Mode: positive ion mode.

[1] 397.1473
273.1098, 45 = C16H17O4+
287.1250, 33 = C17H19O4+
301.1047, 40 = C17H17O5+ loss of C2H8O4
315.1206, 39 = C18H19O5+ loss of CH6O4
319.1135, 45
333.1299, 64 = C18H21O6+ loss of CH2O2 + H2O
351.1400, 46 = C18H23O7+ loss of CH2O2
361.1255, 55 = C19H21O7+ loss of 2 H2O
379.1372, 73
397.1452, 100 = C19H25O9+ precursor
ID: Likely formula C19H24O9 ([M+H]+, ion C19H25O9+). Retention 3.9 min.

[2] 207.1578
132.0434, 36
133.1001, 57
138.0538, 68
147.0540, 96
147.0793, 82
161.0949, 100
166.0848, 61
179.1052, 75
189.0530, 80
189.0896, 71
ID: Best ion formula, uncertain: C10H23O4+. This spectrum alone may not be enough to confirm it. Some main peaks are unassigned, so the spectrum may be mixed. Retention 3.9 min.

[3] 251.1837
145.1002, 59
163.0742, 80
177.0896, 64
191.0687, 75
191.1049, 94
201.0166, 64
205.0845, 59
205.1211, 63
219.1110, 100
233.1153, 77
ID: Not annotated. Retention 3.9 min.

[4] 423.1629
299.1247, 22 = C18H19O4+
341.1353, 23 = C20H21O5+ loss of CH6O4
345.1281, 20
359.1443, 25
377.1555, 23 = C20H25O7+ loss of CH2O2
387.1415, 29 = C21H23O7+ loss of 2 H2O
391.1453, 26
405.1166, 23
405.1539, 46
423.1623, 100 = C21H27O9+ precursor
ID: Likely formula C21H26O9 ([M+H]+, ion C21H27O9+). Likely class: Prenol lipids. Retention 4.0 min.

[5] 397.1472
273.1097, 35 = C16H17O4+
301.1048, 40 = C17H17O5+ loss of C2H8O4
315.1203, 38 = C18H19O5+ loss of CH6O4
319.1140, 49
333.1302, 58 = C18H21O6+ loss of CH2O2 + H2O
351.1398, 37
361.1247, 41 = C19H21O7+ loss of 2 H2O
365.1311, 31
379.1342, 66
397.1451, 100 = C19H25O9+ precursor
ID: Likely formula C19H24O9 ([M+H]+, ion C19H25O9+). Retention 4.0 min.

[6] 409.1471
285.1094, 17 = C17H17O4+
313.1039, 19 = C18H17O5+ loss of C2H8O4
327.1202, 16 = C19H19O5+ loss of CH6O4
331.1133, 23
345.1298, 29 = C19H21O6+ loss of CH2O2 + H2O
363.1393, 21
373.1256, 25 = C20H21O7+ loss of 2 H2O
377.1305, 17
391.1374, 44
409.1461, 100 = C20H25O9+ precursor
ID: Likely formula C20H24O9 ([M+H]+, ion C20H25O9+). Retention 4.0 min.

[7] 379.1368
255.0990, 17 = C16H15O3+
269.1146, 16 = C17H17O3+
287.1251, 19 = C17H19O4+ loss of C2H4O4
301.1024, 18
315.1198, 28 = C18H19O5+ loss of CH2O2 + H2O
315.1553, 16
333.1288, 25
361.1228, 36
361.1641, 18
379.1353, 100 = C19H23O8+ precursor
ID: Likely formula C19H22O8 ([M+H]+, ion C19H23O8+). Retention 4.0 min.

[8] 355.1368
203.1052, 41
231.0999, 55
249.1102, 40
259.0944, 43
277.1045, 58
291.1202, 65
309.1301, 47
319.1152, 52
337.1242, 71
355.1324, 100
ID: Losses from the precursor: 2 H2O to 319.1152, CH2O2 to 309.1301, CH2O2 + H2O to 291.1202. Retention 4.0 min.

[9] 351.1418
227.1049, 25 = C15H15O2+
245.1149, 25 = C15H17O3+
259.1302, 27 = C16H19O3+ loss of C2H4O4
273.1091, 29 = C16H17O4+ loss of C2H6O3
287.1250, 43 = C17H19O4+ loss of CH2O2 + H2O
305.1344, 41
315.1196, 30 = C18H19O5+ loss of 2 H2O
319.1303, 26
333.1313, 48 = C18H21O6+ loss of H2O
351.1407, 100 = C18H23O7+ precursor
ID: Likely formula C18H22O7 ([M+H]+, ion C18H23O7+). Retention 4.0 min.

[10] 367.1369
243.0994, 29 = C15H15O3+
261.1097, 30 = C15H17O4+
275.1249, 27 = C16H19O4+ loss of C2H4O4
285.1099, 24 = C17H17O4+ loss of CH6O4
289.1032, 28
303.1195, 40 = C17H19O5+ loss of CH2O2 + H2O
321.1300, 38 = C17H21O6+ loss of CH2O2
331.1509, 27
349.1230, 46
367.1348, 100 = C18H23O8+ precursor
ID: Likely formula C18H22O8 ([M+H]+, ion C18H23O8+). Retention 4.0 min.

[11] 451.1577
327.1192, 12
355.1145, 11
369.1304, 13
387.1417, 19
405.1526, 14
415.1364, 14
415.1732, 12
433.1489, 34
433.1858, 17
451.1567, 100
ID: Best ion formula, uncertain: C22H27O10+. This ion alone may not settle the call. Retention 4.1 min.

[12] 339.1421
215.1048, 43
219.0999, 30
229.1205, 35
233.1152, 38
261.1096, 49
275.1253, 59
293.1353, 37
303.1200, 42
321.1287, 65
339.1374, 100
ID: Losses from the precursor: 2 H2O to 303.1200, CH2O2 to 293.1353, CH2O2 + H2O to 275.1253. Retention 4.1 min.

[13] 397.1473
273.1099, 41 = C16H17O4+
301.1049, 36 = C17H17O5+ loss of C2H8O4
315.1202, 30 = C18H19O5+ loss of CH6O4
319.1140, 39
333.1303, 47 = C18H21O6+ loss of CH2O2 + H2O
347.1083, 28
351.1400, 36 = C18H23O7+ loss of CH2O2
361.1251, 41 = C19H21O7+ loss of 2 H2O
379.1339, 55
397.1452, 100 = C19H25O9+ precursor
ID: Likely formula C19H24O9 ([M+H]+, ion C19H25O9+). Retention 4.1 min.

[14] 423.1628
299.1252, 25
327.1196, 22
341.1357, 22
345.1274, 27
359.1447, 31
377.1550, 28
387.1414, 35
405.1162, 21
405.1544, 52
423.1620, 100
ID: Likely formula C21H26O9 ([M+H]+, ion C21H27O9+). Retention 4.2 min.

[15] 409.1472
285.1100, 20 = C17H17O4+
313.1045, 16 = C18H17O5+ loss of C2H8O4
327.1198, 16 = C19H19O5+ loss of CH6O4
331.1136, 22
345.1298, 26 = C19H21O6+ loss of CH2O2 + H2O
363.1397, 21
373.1247, 21 = C20H21O7+ loss of 2 H2O
373.1615, 16
391.1365, 41 = C20H23O8+ loss of H2O
409.1455, 100 = C20H25O9+ precursor
ID: Tentatively Eurycomanone, C=C1C(O)C2(O)OCC34C(CC5C(C)=CC(=O)C(O)C5(C)C23)OC(=O)C(O)C14O or a related isomer (C20H24O9, [M+H]+). Retention 4.2 min.
Structure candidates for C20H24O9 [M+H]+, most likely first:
0.16 Eurycomanone, C=C1C(O)C2(O)OCC34C(CC5C(C)=CC(=O)C(O)C5(C)C23)OC(=O)C(O)C14O
0.07 CC1C(=O)OC2C(O)C34C5CC(C(C)(C)C)C36CC(=O)OC6OC4(C(=O)O5)C12O
0.04 CC1=CC(=O)C(O)C2(C)C1CC1OC(=O)C(O)C3(O)C(C)C4(O)C(=O)OCC13C42
0.73 something else

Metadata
Listed for the study as a whole: Synechococcus, environmental samples
MS platform: Orbitrap Fusion
Study design: Interlaboratory comparison of LC-MS analysis of marine dissolved organic matter and algal extracts. Samples include an algal extract, a marine DOM sample and dilutions of the algal extract in the marine DOM matrix, measured in positive mode.
Preparation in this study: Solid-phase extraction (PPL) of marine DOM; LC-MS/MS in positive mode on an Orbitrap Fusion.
Run details: method: positive mode MS2, Orbitrap Fusion; material: marine DOM (PPL extract)
Dataset: DOM Interlab-LCMS 2021 - lab20
Accession: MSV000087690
